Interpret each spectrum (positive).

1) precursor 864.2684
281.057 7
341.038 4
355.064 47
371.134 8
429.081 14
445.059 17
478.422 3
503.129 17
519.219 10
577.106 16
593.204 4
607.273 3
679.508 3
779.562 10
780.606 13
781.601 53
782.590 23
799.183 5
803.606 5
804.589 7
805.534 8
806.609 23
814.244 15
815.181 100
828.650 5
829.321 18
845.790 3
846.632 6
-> Likely siloxane background ion. This scan alone may not settle the call. Eluted at 1127 s.

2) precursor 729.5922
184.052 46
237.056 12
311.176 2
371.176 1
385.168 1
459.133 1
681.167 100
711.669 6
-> Tentative composition C41H82N2O6P+. This scan alone may not settle the call. Much of the strong signal is not assigned to this ion. Eluted at 1109 s.

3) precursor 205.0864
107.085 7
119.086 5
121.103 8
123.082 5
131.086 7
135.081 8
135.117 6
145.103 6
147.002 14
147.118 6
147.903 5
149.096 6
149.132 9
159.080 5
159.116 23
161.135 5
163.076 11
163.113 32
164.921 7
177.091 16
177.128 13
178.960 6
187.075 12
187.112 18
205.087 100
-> Tentative composition C12H13O3+. This scan alone may not settle the call. Eluted at 958 s.

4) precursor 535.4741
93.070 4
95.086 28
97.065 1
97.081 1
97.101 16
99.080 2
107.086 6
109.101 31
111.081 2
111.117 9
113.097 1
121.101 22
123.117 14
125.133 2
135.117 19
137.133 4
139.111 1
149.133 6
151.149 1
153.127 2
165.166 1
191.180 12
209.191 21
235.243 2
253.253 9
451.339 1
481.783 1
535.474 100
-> Tentative composition C34H63O4+. Eluted at 1069 s.
Peak assignments: 93.070 = C7H9+ | 95.086 = C7H11+ | 97.101 = C7H13+ | 99.080 = C6H11O+ | 107.086 = C8H11+ | 109.101 = C8H13+ | 111.081 = C7H11O+ | 111.117 = C8H15+ | 121.101 = C9H13+ | 123.117 = C9H15+ | 125.133 = C9H17+ | 135.117 = C10H15+ | 137.133 = C10H17+ | 149.133 = C11H17+ | 151.149 = C11H19+ | 153.127 = C10H17O+ | 191.180 = C14H23+ | 209.191 = C14H25O+ | 235.243 = C17H31+ | 253.253 = C17H33O+ | 535.474 = C34H63O4+ (precursor)

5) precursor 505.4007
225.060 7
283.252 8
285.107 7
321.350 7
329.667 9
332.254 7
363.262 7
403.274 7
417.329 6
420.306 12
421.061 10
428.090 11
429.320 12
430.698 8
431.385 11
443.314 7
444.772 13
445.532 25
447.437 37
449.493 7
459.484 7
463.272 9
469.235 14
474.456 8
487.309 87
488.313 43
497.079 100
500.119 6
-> Tentative composition C30H53N2O4+. This scan alone may not settle the call. Eluted at 1087 s.

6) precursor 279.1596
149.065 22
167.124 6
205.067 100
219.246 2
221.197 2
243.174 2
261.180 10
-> Ion formula C16H23O4+; adduct and structure open. This scan alone may not settle the call. Much of the strong signal is not assigned to this ion. Eluted at 1040 s.

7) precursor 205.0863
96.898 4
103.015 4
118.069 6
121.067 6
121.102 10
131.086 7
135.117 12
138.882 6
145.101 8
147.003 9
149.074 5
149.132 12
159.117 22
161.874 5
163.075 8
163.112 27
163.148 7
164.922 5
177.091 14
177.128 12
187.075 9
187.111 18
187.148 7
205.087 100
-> Tentative composition C12H13O3+. This scan alone may not settle the call. Eluted at 1046 s.

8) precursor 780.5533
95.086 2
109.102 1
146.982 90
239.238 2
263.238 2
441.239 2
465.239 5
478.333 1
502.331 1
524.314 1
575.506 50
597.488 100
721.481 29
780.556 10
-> C42H80NNaO8P+; most likely C42H80NO8P as [M+Na]+. No structure assigned. Eluted at 1124 s.
Peak assignments: 146.982 = C2H5NaO4P+ | 465.239 = C23H39NaO6P+ | 721.481 = C39H71NaO8P+ (C3H9N lost) | 780.556 = C42H80NNaO8P+ (precursor)

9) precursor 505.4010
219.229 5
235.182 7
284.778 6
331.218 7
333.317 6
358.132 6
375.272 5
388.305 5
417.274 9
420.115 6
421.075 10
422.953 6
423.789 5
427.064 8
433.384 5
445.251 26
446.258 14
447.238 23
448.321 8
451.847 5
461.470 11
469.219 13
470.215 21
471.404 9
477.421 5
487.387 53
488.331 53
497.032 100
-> Tentative composition C30H53N2O4+. This scan alone may not settle the call. Eluted at 1050 s.

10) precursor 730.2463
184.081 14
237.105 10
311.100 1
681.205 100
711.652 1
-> No formula scored well. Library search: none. Eluted at 1109 s.

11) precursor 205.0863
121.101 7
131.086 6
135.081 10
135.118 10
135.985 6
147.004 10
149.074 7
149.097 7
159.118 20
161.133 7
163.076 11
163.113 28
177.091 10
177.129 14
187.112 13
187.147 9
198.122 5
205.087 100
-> Tentative composition C12H13O3+. This scan alone may not settle the call. Eluted at 1024 s.

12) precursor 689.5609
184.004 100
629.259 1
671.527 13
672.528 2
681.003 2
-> Tentative composition C38H78N2O6P+. Eluted at 1020 s.

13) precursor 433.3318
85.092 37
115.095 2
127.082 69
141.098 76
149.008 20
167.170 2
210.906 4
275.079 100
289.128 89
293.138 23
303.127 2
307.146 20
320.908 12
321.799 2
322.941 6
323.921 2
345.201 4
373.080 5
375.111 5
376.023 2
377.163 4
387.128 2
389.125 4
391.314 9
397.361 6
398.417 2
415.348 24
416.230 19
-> Tentative composition C27H45O4+. This scan alone may not settle the call. Much of the strong signal is not assigned to this ion. Eluted at 957 s.

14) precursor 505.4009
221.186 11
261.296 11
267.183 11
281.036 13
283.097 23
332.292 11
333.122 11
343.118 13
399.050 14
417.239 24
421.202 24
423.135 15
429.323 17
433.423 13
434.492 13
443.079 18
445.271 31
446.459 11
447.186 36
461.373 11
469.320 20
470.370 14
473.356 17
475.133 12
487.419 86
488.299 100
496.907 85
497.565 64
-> Tentative composition C30H53N2O4+. This scan alone may not settle the call. Eluted at 1014 s.

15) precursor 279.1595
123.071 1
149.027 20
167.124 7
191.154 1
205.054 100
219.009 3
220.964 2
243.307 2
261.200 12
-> Ion formula C16H23O4+; adduct and structure open. This scan alone may not settle the call. Much of the strong signal is not assigned to this ion. Eluted at 918 s.

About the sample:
Organism: Homo sapiens
MS platform: LTQ Velos ETD
This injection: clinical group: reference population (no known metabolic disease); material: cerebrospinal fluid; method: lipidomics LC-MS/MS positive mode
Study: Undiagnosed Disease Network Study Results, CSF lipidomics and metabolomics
